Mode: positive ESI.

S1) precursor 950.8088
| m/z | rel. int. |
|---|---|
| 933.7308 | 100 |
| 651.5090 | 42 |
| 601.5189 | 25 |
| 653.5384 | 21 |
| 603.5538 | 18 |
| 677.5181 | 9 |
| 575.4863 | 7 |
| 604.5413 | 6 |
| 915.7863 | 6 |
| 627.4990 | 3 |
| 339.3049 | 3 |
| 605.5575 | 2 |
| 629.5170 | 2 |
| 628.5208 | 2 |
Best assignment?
Ion formula probably C61H108NO6+. This scan alone may not settle the call. Much of the strong signal is not assigned to this ion. Observed at 27.3 min.

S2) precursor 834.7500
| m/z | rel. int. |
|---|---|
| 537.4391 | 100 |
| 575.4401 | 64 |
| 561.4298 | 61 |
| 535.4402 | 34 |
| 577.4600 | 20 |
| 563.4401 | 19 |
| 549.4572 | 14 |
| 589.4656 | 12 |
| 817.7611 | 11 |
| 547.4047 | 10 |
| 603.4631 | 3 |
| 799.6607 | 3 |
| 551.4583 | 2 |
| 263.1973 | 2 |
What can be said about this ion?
Ion formula probably C52H100NO6+. Much of the strong signal is not assigned to this ion. Observed at 27.3 min.

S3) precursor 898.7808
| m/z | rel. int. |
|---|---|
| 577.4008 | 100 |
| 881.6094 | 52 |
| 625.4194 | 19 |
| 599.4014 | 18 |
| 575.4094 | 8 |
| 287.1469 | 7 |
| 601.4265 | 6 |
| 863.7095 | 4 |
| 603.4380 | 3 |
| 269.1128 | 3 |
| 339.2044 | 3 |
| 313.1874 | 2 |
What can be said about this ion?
Ion formula probably C57H104NO6+. This scan alone may not settle the call. Much of the strong signal is not assigned to this ion. Observed at 27.4 min.

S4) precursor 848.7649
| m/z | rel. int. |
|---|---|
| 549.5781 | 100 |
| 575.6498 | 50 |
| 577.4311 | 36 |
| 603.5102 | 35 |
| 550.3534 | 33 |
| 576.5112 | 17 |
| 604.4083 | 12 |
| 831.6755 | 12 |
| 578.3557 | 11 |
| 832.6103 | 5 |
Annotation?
Ion formula probably C53H102NO6+. Observed at 27.4 min.

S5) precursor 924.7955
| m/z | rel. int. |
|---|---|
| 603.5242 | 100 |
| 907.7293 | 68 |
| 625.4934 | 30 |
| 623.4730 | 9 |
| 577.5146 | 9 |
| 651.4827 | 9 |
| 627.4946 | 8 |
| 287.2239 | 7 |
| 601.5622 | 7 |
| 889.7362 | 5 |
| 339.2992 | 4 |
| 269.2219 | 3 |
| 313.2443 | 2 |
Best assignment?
Ion formula probably C59H106NO6+. Observed at 27.4 min.

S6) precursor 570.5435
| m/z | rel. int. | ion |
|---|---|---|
| 570.5452 | 100 | precursor |
| 95.0850 | 37 | C7H11+ |
| 109.1007 | 25 | C8H13+ |
| 272.2958 | 19 |  |
| 225.2206 | 18 | C15H29O+ |
| 135.1165 | 18 | C10H15+ |
| 121.1007 | 17 | C9H13+ |
| 123.1166 | 12 | C9H15+ |
| 254.2850 | 10 |  |
| 97.1009 | 10 | C7H13+ |
| 149.1320 | 8 | C11H17+ |
| 111.1168 | 6 | C8H15+ |
| 93.0693 | 5 | C7H9+ |
| 137.1321 | 5 | C10H17+ |
| 107.0850 | 5 | C8H11+ |
| 96.0915 | 4 |  |
| 125.1325 | 3 | C9H17+ |
| 207.2098 | 3 | C15H27+ |
| 163.1477 | 3 | C12H19+ |
| 172.2076 | 2 |  |
| 151.1477 | 2 | C11H19+ |
| 110.1069 | 2 |  |
Best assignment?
Ion formula probably C35H72NO4+. This scan alone may not settle the call. Confidence 0.53. Observed at 27.4 min.

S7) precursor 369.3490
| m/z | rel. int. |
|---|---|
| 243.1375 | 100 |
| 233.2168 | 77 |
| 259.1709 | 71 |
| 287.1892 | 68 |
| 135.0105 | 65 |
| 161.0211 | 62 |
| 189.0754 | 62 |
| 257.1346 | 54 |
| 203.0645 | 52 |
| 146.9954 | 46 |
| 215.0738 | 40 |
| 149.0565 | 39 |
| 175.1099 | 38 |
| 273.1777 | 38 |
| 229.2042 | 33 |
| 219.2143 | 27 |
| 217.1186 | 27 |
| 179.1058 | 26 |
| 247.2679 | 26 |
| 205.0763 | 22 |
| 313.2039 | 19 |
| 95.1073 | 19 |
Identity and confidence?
The ion is C27H45+. This scan alone may not settle the call. Much of the strong signal is not assigned to this ion. Observed at 27.5 min.

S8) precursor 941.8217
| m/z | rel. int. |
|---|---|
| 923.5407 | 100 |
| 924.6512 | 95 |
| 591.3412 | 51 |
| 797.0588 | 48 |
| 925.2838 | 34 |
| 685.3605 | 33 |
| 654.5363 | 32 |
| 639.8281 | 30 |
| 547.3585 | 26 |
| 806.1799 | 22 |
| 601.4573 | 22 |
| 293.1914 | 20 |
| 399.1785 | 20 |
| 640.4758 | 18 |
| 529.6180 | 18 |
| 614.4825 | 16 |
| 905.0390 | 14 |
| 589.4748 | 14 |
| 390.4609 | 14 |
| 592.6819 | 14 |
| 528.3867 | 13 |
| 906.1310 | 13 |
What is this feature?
Ion formula probably C59H109N2O6+. This ion alone may not settle the call. Observed at 27.5 min.

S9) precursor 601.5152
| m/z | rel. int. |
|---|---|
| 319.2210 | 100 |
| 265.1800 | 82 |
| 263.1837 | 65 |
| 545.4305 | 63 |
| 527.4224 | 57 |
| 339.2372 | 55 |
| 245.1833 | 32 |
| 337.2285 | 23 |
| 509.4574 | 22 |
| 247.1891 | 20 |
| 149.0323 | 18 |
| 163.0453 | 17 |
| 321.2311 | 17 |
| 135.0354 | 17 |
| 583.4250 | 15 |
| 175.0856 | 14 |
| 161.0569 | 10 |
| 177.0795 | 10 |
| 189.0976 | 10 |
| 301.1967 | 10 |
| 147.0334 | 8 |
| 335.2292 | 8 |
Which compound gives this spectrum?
Ion formula probably C39H69O4+. This scan alone may not settle the call. Much of the strong signal is not assigned to this ion. Observed at 27.5 min.

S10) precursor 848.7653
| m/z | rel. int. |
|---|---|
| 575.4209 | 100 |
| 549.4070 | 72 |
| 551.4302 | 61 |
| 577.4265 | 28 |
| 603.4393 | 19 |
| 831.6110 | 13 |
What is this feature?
The ion is C53H102NO6+. This scan alone may not settle the call. Much of the strong signal is not assigned to this ion. Observed at 27.5 min.

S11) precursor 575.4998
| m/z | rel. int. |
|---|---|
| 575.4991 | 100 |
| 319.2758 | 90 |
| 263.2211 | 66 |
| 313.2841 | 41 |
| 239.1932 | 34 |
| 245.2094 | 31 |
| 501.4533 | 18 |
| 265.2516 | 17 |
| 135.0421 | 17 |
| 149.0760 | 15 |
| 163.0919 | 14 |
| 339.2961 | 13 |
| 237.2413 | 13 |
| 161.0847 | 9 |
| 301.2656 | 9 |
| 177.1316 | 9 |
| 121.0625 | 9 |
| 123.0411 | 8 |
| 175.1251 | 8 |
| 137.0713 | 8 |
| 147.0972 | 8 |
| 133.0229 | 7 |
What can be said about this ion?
The ion is C37H67O4+. This scan alone may not settle the call. Much of the strong signal is not assigned to this ion. Observed at 27.5 min.

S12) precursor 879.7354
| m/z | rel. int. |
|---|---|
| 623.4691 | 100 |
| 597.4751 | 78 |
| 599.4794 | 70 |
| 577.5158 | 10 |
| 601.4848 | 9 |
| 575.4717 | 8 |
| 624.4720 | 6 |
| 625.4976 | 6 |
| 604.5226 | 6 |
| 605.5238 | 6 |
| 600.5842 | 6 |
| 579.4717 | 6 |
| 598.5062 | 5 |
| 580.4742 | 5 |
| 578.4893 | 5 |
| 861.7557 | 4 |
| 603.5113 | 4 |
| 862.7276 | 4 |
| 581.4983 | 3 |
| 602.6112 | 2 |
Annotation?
The ion is C55H100NaO6+. This scan alone may not settle the call. Observed at 27.5 min.

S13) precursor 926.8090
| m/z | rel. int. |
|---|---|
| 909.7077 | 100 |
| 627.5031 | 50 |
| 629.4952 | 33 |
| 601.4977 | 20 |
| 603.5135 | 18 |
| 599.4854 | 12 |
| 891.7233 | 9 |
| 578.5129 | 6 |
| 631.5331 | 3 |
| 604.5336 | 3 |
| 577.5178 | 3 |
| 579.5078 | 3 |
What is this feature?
The ion is C59H108NO6+. This scan alone may not settle the call. Much of the strong signal is not assigned to this ion. Observed at 27.5 min.

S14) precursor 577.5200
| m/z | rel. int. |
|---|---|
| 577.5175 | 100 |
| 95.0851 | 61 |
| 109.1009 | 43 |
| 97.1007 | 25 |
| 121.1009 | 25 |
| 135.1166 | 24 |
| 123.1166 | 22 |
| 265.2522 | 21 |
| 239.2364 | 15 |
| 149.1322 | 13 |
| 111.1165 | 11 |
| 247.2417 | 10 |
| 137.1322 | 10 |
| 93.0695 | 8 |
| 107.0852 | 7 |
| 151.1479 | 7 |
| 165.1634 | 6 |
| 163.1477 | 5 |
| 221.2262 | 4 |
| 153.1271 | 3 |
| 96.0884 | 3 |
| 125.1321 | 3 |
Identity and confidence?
By mass alone: 165.1634 C12H21+, 163.1477 C12H19+, 153.1271 C10H17O+, 151.1479 C11H19+, 149.1322 C11H17+, 137.1322 C10H17+, 135.1166 C10H15+, 125.1321 C9H17+, 123.1166 C9H15+, 121.1009 C9H13+, 111.1165 C8H15+, 109.1009 C8H13+, 107.0852 C8H11+, 97.1007 C7H13+, 95.0851 C7H11+, 93.0695 C7H9+. Formula: undetermined. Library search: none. Observed at 27.6 min.

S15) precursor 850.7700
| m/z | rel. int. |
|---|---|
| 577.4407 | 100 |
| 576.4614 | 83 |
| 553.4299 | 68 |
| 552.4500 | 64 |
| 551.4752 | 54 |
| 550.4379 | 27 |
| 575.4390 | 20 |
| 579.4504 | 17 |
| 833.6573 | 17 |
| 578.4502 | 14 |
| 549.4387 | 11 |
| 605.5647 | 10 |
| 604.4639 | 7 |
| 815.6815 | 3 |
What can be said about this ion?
Ion formula probably C53H102NO6+. The selected precursor is its M+2 isotope peak. Observed at 27.6 min.

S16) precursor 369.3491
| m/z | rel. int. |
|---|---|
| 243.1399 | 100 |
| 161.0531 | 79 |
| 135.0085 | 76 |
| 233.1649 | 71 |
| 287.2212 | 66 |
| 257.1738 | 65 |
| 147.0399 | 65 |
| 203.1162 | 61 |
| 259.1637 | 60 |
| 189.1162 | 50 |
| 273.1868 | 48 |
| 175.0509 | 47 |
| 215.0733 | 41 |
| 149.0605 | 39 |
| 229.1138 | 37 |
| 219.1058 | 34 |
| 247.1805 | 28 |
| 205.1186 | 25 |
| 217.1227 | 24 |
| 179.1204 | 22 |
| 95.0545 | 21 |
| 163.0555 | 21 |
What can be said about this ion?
The ion is C27H45+. This scan alone may not settle the call. Much of the strong signal is not assigned to this ion. Observed at 27.6 min.

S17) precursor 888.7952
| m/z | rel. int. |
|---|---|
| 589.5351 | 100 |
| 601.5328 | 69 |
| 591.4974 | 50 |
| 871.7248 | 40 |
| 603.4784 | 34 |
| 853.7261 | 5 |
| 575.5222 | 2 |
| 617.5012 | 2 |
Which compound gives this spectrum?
Ion formula probably C56H106NO6+. This scan alone may not settle the call. Observed at 27.6 min.

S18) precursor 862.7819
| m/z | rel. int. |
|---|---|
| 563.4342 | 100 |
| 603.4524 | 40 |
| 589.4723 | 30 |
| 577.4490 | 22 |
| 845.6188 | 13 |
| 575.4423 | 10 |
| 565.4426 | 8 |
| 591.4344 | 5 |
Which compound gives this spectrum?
Ion formula probably C54H104NO6+. This scan alone may not settle the call. Much of the strong signal is not assigned to this ion. Observed at 27.7 min.

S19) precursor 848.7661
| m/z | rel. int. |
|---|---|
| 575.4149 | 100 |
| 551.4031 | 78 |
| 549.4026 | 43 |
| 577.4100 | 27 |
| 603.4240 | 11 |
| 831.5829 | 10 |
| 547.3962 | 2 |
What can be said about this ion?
Ion formula probably C53H102NO6+. Much of the strong signal is not assigned to this ion. Observed at 27.7 min.

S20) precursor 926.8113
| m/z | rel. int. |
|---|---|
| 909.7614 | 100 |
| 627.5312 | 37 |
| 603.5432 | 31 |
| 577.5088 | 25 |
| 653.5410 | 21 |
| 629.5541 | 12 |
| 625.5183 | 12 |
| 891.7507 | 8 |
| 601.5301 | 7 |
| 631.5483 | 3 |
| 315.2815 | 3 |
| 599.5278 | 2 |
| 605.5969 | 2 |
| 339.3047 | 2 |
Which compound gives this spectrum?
The ion is C59H108NO6+. Observed at 27.7 min.

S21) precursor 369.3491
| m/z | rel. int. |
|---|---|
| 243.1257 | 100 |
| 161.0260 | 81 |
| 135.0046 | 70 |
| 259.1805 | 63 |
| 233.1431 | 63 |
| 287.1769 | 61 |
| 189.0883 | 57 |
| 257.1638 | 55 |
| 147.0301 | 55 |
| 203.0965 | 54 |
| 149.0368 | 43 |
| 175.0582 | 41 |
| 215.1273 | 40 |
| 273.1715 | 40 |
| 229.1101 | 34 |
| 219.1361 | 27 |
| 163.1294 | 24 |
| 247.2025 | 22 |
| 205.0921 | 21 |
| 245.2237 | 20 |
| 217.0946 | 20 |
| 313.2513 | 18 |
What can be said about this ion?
The ion is C27H45+. This scan alone may not settle the call. Much of the strong signal is not assigned to this ion. Observed at 27.8 min.

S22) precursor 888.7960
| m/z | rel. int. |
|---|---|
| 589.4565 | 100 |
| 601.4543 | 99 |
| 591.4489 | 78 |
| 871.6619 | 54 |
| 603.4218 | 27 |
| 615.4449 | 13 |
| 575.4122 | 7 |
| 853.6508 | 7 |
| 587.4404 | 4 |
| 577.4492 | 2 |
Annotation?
The ion is C56H106NO6+. This scan alone may not settle the call. Much of the strong signal is not assigned to this ion. Observed at 27.8 min.

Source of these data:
Organism: Homo sapiens
Mass spectrometer: LTQ Velos ETD
Preparation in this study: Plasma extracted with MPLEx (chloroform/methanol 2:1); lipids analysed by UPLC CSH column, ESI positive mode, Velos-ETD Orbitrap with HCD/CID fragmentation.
Run details: material: blood plasma; method: LC-MS/MS lipidomics, positive mode; clinical group: undiagnosed disease network participant (proband or relative)
Study: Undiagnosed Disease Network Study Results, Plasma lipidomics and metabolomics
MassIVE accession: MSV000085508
